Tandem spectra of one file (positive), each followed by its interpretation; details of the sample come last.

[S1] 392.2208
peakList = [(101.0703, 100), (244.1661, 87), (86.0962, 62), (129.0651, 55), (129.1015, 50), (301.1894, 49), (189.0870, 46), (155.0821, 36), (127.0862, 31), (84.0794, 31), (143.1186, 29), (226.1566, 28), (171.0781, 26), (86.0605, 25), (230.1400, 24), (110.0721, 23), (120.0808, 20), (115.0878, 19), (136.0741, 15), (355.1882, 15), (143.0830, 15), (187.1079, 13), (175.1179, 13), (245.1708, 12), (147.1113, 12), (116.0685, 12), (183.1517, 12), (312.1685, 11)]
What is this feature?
Low-mass fragments fit 129.1015 C6H13N2O+, 129.0651 C5H9N2O2+, 127.0862 C6H11N2O+, 120.0808 C8H10N+, 101.0703 C4H9N2O+, 86.0962 C5H12N+. Often a marker: 120.0808 (phenylalanine immonium), 86.0962 (leucine or isoleucine immonium); isomers are possible. No confident formula. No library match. tR 2.3 min.

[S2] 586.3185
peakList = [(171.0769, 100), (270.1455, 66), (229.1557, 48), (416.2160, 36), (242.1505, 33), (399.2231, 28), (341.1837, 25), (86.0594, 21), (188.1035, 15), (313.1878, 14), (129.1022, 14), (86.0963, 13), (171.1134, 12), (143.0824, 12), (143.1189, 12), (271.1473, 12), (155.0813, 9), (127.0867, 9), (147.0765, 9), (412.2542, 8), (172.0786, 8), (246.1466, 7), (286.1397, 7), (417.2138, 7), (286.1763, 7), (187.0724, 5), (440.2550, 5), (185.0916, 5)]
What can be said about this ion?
Ion C25H44N7O9+, likely [M+H]+ of C25H43N7O9; structure open. Confidence 0.81. tR 2.4 min.
Peaks: 86.0594 C4H8NO+; 86.0963 C5H12N+; 127.0867 C6H11N2O+; 129.1022 C6H13N2O+; 147.0765 C5H11N2O3+; 155.0813 C7H11N2O2+; 171.0769 C7H11N2O3+; 171.1134 C8H15N2O2+; 185.0916 C8H13N2O3+; 187.0724 C8H7N6+; 188.1035 C7H14N3O3+; 270.1455 C13H16N7+; 313.1878 C16H27NO5+•; 399.2231 C18H31N4O6+; 416.2160 C22H30N3O5+

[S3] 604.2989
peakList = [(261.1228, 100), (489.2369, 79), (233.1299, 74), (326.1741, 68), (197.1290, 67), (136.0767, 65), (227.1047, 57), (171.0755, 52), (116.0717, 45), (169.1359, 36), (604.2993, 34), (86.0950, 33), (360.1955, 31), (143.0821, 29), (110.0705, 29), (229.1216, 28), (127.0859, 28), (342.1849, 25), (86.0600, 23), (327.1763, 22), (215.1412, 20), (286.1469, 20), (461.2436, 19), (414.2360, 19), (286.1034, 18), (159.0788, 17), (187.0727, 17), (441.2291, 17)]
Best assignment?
Ion formula probably C29H42N5O9+. This scan alone may not settle the call. Confidence 0.73. tR 2.4 min.
Peaks: 86.0600 C4H8NO+; 110.0705 C5H8N3+; 127.0859 C6H11N2O+; 143.0821 C6H11N2O2+; 159.0788 C9H9N3+•; 171.0755 C7H11N2O3+; 187.0727 C10H9N3O+•; 197.1290 C10H17N2O2+; 215.1412 C13H17N3+•; 227.1047 C13H13N3O+•; 229.1216 C15H17O2+; 261.1228 C14H17N2O3+; 286.1034 C11H16N3O6+; 326.1741 C20H24NO3+; 360.1955 C24H26NO2+; 414.2360 C20H34N2O7+•; 461.2436 C28H33N2O4+; 489.2369 C27H31N5O4+•; 604.2993 C29H42N5O9+ precursor
Possible structures for C29H41N5O9 [M+H]+ (probability): beta-casochemotide-1, CC(C)C(NC(=O)C1CCCN1C(=O)C(N)Cc1ccc(O)cc1)C(=O)NC(CCC(=O)O)C(=O)N1CCCC1C(=O)O, p=0.19; something else, p=0.81

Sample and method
Organism or sample type: Oribacterium sinus
Mass spectrometer: maXis
Strain: Oribacterium sinus F0268
Extract: methanol
Material: bacterial culture
Medium: fecal culture medium with bile salts
Method: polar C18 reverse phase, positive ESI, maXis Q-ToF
Time: 72 h anaerobic incubation
Project: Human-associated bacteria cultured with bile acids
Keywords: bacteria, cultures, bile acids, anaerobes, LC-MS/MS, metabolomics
